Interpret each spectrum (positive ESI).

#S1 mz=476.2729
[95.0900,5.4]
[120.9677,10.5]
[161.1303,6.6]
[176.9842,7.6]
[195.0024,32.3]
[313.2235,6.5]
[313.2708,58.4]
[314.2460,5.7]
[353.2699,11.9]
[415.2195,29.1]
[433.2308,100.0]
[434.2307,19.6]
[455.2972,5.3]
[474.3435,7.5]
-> A weak lead: LPE 16:0, C21H44NO7P, [M+Na]+. Observed at 353 s.
Assigned peaks: 120.9677 C2H2O4P+; 195.0024 C3H9NaO6P+; 415.2195 C19H37NaO6P+ (loss of C2H7NO); 433.2308 C19H39NaO7P+ (loss of C2H5N); 434.2307 C18H38NNaO7P+ (loss of C3H6)

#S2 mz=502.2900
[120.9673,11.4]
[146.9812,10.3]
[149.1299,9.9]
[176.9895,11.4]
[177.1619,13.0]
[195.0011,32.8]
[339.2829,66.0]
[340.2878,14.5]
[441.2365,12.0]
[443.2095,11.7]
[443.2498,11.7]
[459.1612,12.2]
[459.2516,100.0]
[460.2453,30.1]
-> Probably LPE 18:1, C23H46NO7P, as [M+Na]+. Observed at 363 s.
Assigned peaks: 120.9673 C2H2O4P+; 146.9812 C2H5NaO4P+; 441.2365 C21H39NaO6P+ (loss of C2H7NO); 443.2498 C21H41NaO6P+ (loss of C2H5NO); 459.2516 C21H41NaO7P+ (loss of C2H5N); 460.2453 C20H40NNaO7P+ (loss of C3H6)

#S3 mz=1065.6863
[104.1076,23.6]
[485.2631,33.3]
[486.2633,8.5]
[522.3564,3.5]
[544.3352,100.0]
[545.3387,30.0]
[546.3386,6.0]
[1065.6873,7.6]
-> Ion formula C52H104N2NaO14P2+; adduct and structure open. Some main peaks are unassigned, so the spectrum may be mixed. Observed at 364 s.

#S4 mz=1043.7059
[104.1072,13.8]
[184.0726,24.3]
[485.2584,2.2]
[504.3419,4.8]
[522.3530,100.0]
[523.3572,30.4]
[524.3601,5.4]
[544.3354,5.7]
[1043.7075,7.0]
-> Ion formula C52H105N2O14P2+; adduct and structure open. Some main peaks are unassigned, so the spectrum may be mixed. Observed at 364 s.

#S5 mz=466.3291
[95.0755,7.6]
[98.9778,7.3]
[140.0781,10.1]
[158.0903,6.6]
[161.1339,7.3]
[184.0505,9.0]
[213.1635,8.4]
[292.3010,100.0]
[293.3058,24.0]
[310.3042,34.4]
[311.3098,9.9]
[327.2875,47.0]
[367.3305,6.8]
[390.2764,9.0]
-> A weak lead: LPE O-18:1, C23H48NO6P, [M+H]+. A better scan would help confirm this. Observed at 368 s.
Assigned peaks: 161.1339 C12H17+; 213.1635 C16H21+; 292.3010 C20H38N+ (loss of C3H11O6P); 327.2875 C20H39O3+ (loss of C3H10NO3P); 390.2764 C20H41NO4P+ (loss of C3H8O2)

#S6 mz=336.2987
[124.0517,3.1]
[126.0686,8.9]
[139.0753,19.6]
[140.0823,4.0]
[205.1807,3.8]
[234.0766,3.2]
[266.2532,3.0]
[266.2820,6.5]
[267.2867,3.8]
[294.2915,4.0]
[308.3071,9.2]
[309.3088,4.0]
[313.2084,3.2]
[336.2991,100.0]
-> Best ion formula, uncertain: C20H38N3O+. A better scan would help confirm this. Observed at 372 s.
Assigned peaks: 124.0517 C5H6N3O+; 140.0823 C6H10N3O+ (loss of C14H28); 266.2820 C18H36N+ (loss of C2H2N2O); 294.2915 C18H36N3+ (loss of C2H2O); 308.3071 C19H38N3+ (loss of CO); 336.2991 C20H38N3O+ (precursor)

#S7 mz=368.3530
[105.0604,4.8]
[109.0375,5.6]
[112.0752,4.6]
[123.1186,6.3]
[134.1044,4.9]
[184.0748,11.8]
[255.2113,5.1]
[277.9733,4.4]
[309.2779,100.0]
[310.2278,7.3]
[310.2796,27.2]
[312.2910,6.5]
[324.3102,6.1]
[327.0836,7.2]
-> Likely formula C23H46NO2 ([M]+, ion C23H46NO2+). Observed at 377 s.
Assigned peaks: 112.0752 C6H10NO+; 309.2779 C20H37O2+ (loss of C3H9N); 312.2910 C19H38NO2+ (loss of C4H8)

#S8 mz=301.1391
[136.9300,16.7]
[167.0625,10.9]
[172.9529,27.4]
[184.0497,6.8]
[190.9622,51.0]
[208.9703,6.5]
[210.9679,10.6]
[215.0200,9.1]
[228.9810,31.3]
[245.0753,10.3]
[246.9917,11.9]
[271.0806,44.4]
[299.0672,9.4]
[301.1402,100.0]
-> Best ion formula, uncertain: C16H22NaO4+. A better scan would help confirm this. Some main peaks are unassigned, so the spectrum may be mixed. Observed at 383 s.

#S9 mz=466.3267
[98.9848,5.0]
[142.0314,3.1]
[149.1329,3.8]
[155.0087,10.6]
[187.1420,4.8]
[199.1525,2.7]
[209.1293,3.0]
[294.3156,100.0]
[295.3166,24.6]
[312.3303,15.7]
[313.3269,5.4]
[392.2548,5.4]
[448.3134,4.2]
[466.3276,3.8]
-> Ion formula C23H49NO6P+; adduct and structure open. A better scan would help confirm this. Observed at 391 s.
Assigned peaks: 98.9848 H4O4P+; 294.3156 C20H40N+ (loss of C3H9O6P); 392.2548 C19H39NO5P+ (loss of C4H10O); 466.3276 C23H49NO6P+ (precursor)

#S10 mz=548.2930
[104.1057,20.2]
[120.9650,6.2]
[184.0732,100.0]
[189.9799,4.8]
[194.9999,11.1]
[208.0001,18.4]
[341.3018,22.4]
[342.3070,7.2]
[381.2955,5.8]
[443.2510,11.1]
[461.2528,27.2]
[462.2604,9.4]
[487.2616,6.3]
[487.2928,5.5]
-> Best ion formula, uncertain: C24H48NNaO9P+. Observed at 395 s.
Assigned peaks: 104.1057 C5H14NO+; 381.2955 C21H42NaO4+ (loss of C3H6NO5P); 443.2510 C21H41NaO6P+ (loss of C3H7NO3)

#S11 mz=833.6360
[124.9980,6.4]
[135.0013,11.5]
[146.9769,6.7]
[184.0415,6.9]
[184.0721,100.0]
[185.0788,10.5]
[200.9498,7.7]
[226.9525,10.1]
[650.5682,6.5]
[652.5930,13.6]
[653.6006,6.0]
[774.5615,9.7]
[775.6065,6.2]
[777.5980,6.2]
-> Best ion formula, uncertain: C45H90N2O9P+. Observed at 476 s.
Assigned peaks: 124.9980 C4HN2O3+; 184.0721 C5H15NO4P+; 774.5615 C42H81NO9P+ (loss of C3H9N); 777.5980 C43H86O9P+ (loss of C2H4N2)

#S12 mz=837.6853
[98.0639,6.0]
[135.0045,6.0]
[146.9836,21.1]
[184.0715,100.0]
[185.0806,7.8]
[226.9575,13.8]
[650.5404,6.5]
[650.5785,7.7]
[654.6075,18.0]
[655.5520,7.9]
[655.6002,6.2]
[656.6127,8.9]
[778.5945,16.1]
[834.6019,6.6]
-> Best ion formula, uncertain: C49H94N2O6P+. A better scan would help confirm this. Observed at 487 s.

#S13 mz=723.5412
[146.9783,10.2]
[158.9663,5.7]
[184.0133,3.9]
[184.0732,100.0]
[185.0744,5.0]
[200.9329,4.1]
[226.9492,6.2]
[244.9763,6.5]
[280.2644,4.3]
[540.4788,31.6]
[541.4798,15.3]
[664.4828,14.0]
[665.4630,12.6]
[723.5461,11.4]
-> Best ion formula, uncertain: C39H77N2NaO6P+. Observed at 488 s.
Assigned peaks: 280.2644 C18H34NO+; 665.4630 C35H67N2NaO6P+ (loss of C4H10); 723.5461 C39H77N2NaO6P+ (precursor)

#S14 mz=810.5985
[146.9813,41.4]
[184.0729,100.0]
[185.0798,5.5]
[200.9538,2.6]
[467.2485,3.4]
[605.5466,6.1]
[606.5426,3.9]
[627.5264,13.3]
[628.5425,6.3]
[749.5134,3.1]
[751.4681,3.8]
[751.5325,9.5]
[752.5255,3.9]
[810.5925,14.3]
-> A weak lead: PC 38:4, C46H84NO8P, [M+H]+. A better scan would help confirm this. Observed at 489 s.
Assigned peaks: 184.0729 C5H15NO4P+; 185.0798 C9H13O4+; 751.5325 C43H76O8P+ (loss of C3H9N); 810.5925 C46H85NO8P+ (precursor)

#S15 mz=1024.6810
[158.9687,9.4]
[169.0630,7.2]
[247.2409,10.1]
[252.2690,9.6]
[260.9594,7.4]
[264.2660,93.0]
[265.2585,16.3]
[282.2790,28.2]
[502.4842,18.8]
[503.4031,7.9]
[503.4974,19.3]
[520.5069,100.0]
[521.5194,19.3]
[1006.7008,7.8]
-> Best ion formula, uncertain: C52H98NO18+. Some main peaks are unassigned, so the spectrum may be mixed. Observed at 490 s.

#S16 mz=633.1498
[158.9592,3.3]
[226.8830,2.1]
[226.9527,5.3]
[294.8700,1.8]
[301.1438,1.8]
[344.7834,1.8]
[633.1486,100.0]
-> Likely siloxane background ion. A better scan would help confirm this. Observed at 491 s.

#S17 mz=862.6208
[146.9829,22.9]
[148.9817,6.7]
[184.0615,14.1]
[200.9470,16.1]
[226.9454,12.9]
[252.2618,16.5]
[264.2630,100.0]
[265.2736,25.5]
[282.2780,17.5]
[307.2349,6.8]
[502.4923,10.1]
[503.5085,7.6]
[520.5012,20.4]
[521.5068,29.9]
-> Ion formula C46H88NO13+; adduct and structure open. Some main peaks are unassigned, so the spectrum may be mixed. Observed at 505 s.

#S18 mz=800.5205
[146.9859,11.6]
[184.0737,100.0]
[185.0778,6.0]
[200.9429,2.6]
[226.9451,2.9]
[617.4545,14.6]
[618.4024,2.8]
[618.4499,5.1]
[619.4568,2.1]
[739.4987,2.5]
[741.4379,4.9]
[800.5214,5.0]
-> Probably PC 38:9, C46H74NO8P, as [M+H]+. Observed at 509 s.
Assigned peaks: 184.0737 C5H15NO4P+; 800.5214 C46H75NO8P+ (precursor)

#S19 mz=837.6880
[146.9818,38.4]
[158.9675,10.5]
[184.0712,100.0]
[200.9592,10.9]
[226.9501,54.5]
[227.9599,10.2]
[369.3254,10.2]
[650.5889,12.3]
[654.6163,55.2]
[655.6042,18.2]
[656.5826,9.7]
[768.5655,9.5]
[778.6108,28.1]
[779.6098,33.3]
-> Best ion formula, uncertain: C47H95N2NaO6P+. A better scan would help confirm this. Observed at 514 s.
Assigned peaks: 146.9818 C2H5NaO4P+; 778.6108 C44H86NNaO6P+ (loss of C3H9N); 779.6098 C43H85N2NaO6P+ (loss of C4H10)

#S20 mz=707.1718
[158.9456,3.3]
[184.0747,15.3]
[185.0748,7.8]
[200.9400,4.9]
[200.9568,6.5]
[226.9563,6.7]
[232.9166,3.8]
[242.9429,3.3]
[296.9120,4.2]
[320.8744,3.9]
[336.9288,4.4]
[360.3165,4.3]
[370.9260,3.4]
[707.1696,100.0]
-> Likely siloxane background ion. A better scan would help confirm this. Observed at 517 s.

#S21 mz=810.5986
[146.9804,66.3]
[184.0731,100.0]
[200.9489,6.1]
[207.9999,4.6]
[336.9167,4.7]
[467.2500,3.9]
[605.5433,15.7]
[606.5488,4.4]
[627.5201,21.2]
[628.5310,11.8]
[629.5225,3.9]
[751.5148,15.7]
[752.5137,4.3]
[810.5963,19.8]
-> Likely formula C46H84NO8P ([M+H]+, ion C46H85NO8P+). Observed at 520 s.
Assigned peaks: 184.0731 C5H15NO4P+; 207.9999 C5H7NO6P+; 628.5310 C40H70NO4+ (loss of C6H15O4P); 810.5963 C46H85NO8P+ (precursor)

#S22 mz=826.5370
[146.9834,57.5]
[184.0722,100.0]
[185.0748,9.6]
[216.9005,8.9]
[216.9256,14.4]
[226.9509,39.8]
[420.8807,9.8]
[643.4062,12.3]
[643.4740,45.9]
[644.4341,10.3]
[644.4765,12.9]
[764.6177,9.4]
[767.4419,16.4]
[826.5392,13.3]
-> Probably PC 40:9;O, C48H78NO9P, as [M+H-H2O]+. Observed at 521 s.
Assigned peaks: 146.9834 C4H4O4P+; 184.0722 C5H15NO4P+; 826.5392 C48H77NO8P+ (precursor)

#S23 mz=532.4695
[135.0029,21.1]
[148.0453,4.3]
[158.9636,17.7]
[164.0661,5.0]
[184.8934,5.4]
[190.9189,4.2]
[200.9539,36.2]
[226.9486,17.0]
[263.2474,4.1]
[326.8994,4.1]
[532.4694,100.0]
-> Best ion formula, uncertain: C34H62NO3+. A better scan would help confirm this. Observed at 537 s.

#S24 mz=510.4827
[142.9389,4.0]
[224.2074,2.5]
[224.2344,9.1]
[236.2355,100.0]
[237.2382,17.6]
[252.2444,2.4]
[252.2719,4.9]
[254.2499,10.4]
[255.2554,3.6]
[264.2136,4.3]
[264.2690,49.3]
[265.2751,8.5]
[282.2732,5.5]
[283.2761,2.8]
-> A weak lead: Cer 32:1;O2, C32H63NO3, [M+H]+. Observed at 537 s.
Assigned peaks: 236.2355 C16H30N+; 254.2499 C16H32NO+; 264.2690 C18H34N+

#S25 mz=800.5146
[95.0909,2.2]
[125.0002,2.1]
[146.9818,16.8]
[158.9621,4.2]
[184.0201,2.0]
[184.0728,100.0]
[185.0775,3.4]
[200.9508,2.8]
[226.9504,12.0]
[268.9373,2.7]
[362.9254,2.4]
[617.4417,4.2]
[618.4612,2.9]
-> Best ion formula, uncertain: C44H76NNaO8P+. A better scan would help confirm this. Observed at 537 s.
Assigned peaks: 146.9818 C2H5NaO4P+

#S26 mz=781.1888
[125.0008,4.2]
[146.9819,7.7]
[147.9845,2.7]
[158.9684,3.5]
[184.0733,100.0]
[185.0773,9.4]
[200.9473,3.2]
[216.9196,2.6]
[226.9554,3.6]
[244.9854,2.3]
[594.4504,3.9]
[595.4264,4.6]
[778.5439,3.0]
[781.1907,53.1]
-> Likely siloxane background ion. A better scan would help confirm this. Observed at 539 s.

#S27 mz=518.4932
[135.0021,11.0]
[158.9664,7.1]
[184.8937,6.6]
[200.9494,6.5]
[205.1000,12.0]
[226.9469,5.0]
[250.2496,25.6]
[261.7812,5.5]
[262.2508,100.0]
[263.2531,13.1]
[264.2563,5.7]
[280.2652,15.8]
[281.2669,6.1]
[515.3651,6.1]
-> A weak lead: Cer 34:2;O2, C34H65NO3, [M+H-H2O]+. A better scan would help confirm this. Observed at 542 s.
Assigned peaks: 262.2508 C18H32N+; 280.2652 C18H34NO+

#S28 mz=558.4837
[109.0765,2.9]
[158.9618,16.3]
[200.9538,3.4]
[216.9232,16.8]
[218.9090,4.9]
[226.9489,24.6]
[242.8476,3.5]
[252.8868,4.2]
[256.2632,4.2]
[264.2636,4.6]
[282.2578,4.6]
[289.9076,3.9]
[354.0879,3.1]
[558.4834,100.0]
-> Best ion formula, uncertain: C36H64NO3+. A better scan would help confirm this. Observed at 543 s.

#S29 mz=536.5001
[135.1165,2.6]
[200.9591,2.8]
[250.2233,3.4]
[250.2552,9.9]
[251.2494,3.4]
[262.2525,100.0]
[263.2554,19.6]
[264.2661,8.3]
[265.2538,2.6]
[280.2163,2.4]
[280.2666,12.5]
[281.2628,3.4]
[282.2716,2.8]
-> Likely formula C34H65NO3 ([M+H]+, ion C34H66NO3+). Likely class: Sphingolipids. A better scan would help confirm this. Observed at 544 s.
Assigned peaks: 262.2525 C18H32N+

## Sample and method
Source given for the study: animalia
Instrument: maXis
Preparation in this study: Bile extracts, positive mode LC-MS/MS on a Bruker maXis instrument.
Method: positive mode LC-MS/MS, maXis
Material: bile
Study: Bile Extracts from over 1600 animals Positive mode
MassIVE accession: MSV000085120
